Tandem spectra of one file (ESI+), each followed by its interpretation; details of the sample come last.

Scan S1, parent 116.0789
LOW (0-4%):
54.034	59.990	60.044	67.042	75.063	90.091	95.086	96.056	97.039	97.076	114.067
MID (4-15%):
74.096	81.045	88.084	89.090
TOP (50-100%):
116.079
Precursor loses CO to 88.084.

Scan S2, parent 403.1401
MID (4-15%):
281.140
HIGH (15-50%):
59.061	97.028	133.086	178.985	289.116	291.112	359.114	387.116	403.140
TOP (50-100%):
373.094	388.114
Ion C21H23O8+, likely [M+H]+ of C21H22O8; structure open.

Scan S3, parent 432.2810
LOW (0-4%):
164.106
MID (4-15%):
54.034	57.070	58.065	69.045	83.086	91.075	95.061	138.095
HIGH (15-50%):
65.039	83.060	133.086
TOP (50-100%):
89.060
Small ions: 133.086 C6H13O3+, 95.061 C5H7N2+, 91.075 C4H11O2+, 89.060 C4H9O2+, 83.086 C6H11+, 83.060 C4H7N2+, 69.045 C3H5N2+, 65.039 C5H5+, 58.065 C3H8N+, 57.070 C4H9+, 54.034 C3H4N+.

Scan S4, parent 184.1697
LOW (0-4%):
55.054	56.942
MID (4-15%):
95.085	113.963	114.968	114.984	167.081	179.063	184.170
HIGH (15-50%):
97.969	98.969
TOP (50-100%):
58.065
Ion C11H22NO+, likely [M+H]+ of C11H21NO; structure open. Estimated probability 0.80.
Assigned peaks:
184.170 = C11H22NO+ precursor
95.085 = C7H11+ loss of C4H11NO
58.065 = C3H8N+
Chance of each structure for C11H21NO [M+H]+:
8% Tecostanine, CC1CCC2C(CO)CN(C)CC12
6% CC1CN(C)CC2(O)C(C)CCC12
6% CC1CN(C)CC2C(C)C(O)CC12
80% something else

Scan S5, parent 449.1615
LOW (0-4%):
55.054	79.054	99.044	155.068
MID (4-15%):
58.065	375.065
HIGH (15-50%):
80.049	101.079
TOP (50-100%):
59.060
Small ions: 80.049 C5H6N+, 59.060 C2H7N2+, 58.065 C3H8N+.

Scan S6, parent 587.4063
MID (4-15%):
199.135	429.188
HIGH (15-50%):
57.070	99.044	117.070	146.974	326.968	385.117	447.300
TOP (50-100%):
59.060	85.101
Best ion formula, uncertain: C34H55N2O6+. Estimated probability 0.51.
Assigned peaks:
447.300 = C26H41NO5+•
199.135 = C14H17N+•
117.070 = C9H9+
99.044 = C5H7O2+
85.101 = C6H13+
59.060 = C2H7N2+
57.070 = C4H9+

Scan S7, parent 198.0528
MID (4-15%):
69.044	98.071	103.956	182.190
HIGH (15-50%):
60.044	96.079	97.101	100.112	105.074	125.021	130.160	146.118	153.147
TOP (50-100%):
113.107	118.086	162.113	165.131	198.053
Precursor loses HPO3 to 118.086. Small ions: 118.086 C5H12NO2+, 69.044 C3H5N2+, 60.044 C2H6NO+.

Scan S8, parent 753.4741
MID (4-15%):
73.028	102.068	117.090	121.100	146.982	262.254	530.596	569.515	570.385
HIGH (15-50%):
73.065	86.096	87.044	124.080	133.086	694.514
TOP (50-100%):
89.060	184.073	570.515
Small ions: 133.086 C6H13O3+, 121.100 C9H13+, 89.060 C4H9O2+, 87.044 C4H7O2+, 86.096 C5H12N+, 73.065 C4H9O+, 73.028 C3H5O2+.

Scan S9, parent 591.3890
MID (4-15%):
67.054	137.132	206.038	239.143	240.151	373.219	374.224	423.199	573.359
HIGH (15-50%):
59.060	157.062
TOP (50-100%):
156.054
Small ions: 137.132 C10H17+, 67.054 C5H7+, 59.060 C2H7N2+.

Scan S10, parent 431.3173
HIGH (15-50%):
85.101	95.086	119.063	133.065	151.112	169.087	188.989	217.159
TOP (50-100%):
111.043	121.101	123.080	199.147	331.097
Small ions: 151.112 C10H15O+, 123.080 C8H11O+, 121.101 C9H13+, 95.086 C7H11+, 85.101 C6H13+.

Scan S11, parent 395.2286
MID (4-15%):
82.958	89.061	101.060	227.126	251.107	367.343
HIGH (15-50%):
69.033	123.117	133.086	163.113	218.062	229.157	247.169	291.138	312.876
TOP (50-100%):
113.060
Small ions: 133.086 C6H13O3+, 123.117 C9H15+, 113.060 C6H9O2+, 101.060 C5H9O2+.

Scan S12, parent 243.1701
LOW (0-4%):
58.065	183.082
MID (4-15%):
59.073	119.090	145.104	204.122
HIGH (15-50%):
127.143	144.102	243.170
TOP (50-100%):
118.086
Best ion formula, uncertain: C12H23N2O3+. Estimated probability 0.70.
Assigned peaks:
243.170 = C12H23N2O3+ precursor
144.102 = C7H14NO2+ loss of C5H9NO
118.086 = C5H12NO2+

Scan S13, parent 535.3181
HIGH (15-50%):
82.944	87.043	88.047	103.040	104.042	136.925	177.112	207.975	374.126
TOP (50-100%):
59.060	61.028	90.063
Small ions: 103.040 C4H7O3+, 61.028 C2H5O2+, 59.060 C2H7N2+.

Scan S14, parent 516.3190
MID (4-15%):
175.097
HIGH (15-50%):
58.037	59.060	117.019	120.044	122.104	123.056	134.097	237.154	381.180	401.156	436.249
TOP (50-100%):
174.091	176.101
Small ions: 134.097 C9H12N+, 123.056 C6H7N2O+, 59.060 C2H7N2+.

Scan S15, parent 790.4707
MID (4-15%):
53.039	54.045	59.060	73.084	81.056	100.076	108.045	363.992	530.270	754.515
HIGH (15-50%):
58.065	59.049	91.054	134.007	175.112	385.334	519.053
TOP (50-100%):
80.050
Small ions: 108.045 C6H6NO+, 100.076 C5H10NO+, 91.054 C7H7+, 80.050 C5H6N+, 59.060 C2H7N2+, 59.049 C3H7O+, 58.065 C3H8N+, 53.039 C4H5+.
